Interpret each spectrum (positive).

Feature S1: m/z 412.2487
# Large
62.060 [C2H8NO+], 67.055 [C5H7+], 69.070 [C5H9+], 81.070 [C6H9+], 95.086 [C7H11+], 107.086 [C8H11+], 121.101 [C9H13+], 155.011 [C3H8O5P+], 159.117 [C12H15+], 161.132 [C12H17+], 271.227 [C16H31O3+], 353.200, 395.294
# Medium
57.070 [C4H9+], 97.101 [C7H13+], 105.070 [C8H9+], 109.102 [C8H13+], 123.117 [C9H15+], 133.101 [C10H13+], 135.117 [C10H15+], 145.102 [C11H13+], 147.117 [C11H15+], 149.133 [C11H17+], 163.148 [C12H19+], 173.133 [C13H17+], 175.149 [C13H19+], 185.133 [C14H17+], 189.006, 279.234, 324.156 [C13H27NO6P+], 335.191, 354.205, 370.178, 371.173, 371.214, 372.174
Result: Ion formula C18H39NO7P+; adduct and structure open. Class: Glycerophospholipids. Elutes at 4.7 min.

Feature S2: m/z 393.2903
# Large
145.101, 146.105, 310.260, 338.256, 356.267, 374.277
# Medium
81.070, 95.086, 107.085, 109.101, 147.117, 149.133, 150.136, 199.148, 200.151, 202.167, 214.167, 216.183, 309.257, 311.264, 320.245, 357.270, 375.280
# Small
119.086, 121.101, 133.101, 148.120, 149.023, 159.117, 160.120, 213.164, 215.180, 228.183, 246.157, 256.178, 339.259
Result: Low-mass fragments fit 149.133 C11H17+, 147.117 C11H15+, 145.101 C11H13+, 109.101 C8H13+, 107.085 C8H11+, 95.086 C7H11+, 81.070 C6H9+. Elutes at 4.8 min.

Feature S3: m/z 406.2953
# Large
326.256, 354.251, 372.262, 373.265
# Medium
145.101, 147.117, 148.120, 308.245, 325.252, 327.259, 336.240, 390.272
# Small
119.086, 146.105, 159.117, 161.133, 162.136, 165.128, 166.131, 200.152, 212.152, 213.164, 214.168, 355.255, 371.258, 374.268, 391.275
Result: Ion formula C24H40NO4+; adduct and structure open. This scan alone may not settle the call. Much of the strong signal is not assigned to this ion. Elutes at 4.8 min.

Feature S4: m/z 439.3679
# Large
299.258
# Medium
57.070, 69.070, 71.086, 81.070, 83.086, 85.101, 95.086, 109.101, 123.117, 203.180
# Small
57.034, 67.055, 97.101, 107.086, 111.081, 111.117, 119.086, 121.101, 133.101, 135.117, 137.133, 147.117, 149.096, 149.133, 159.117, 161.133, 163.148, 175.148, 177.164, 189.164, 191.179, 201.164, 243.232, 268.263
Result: Low-mass fragments fit 123.117 C9H15+, 109.101 C8H13+, 95.086 C7H11+, 85.101 C6H13+, 83.086 C6H11+, 81.070 C6H9+, 71.086 C5H11+, 69.070 C5H9+, 57.070 C4H9+. Elutes at 4.9 min.

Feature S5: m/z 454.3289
# Large
104.107 [C5H14NO+]
# Medium
81.070 [C6H9+], 86.097 [C5H12N+], 95.086 [C7H11+], 105.110, 107.086 [C8H11+], 109.101 [C8H13+], 119.086 [C9H11+], 121.101 [C9H13+], 125.000 [C2H6O4P+], 133.101 [C10H13+], 135.117 [C10H15+], 145.101 [C11H13+], 147.117 [C11H15+], 149.133 [C11H17+], 159.117 [C12H15+], 161.133 [C12H17+], 163.148 [C12H19+], 173.133 [C13H17+], 175.148 [C13H19+], 184.074 [C5H15NO4P+], 187.148 [C14H19+], 189.164 [C14H21+], 201.164 [C15H21+], 437.302 [C22H46O6P+], 454.330 [C22H49NO6P+ precursor]
# Small
60.081, 61.040, 93.070 [C7H9+], 105.070, 171.117 [C13H15+], 185.132, 191.179, 203.143, 271.169, 289.180
Result: A weak lead: LPC O-14:0, C22H48NO6P, [M+H]+. Elutes at 5.0 min.

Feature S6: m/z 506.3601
# Large
104.107 [C5H14NO+]
# Medium
86.097 [C5H12N+], 105.110, 125.000 [C2H6O4P+], 184.073 [C5H15NO4P+], 506.360 [C26H53NO6P+ precursor]
# Small
60.081, 81.070, 95.085, 109.101, 151.075, 177.054, 264.269 [C18H34N+]
Result: Likely the lipid LPC O-18:2 (C26H52NO6P, [M+H]+). Elutes at 5.1 min.

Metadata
Species: Mus musculus
Instrument: QExactive
Strain: DBA/2J
Time: 1 week
Material: feces
Project: Mouse Paroxetine administration
Keywords: fecal metabolome, paroxetine, mouse
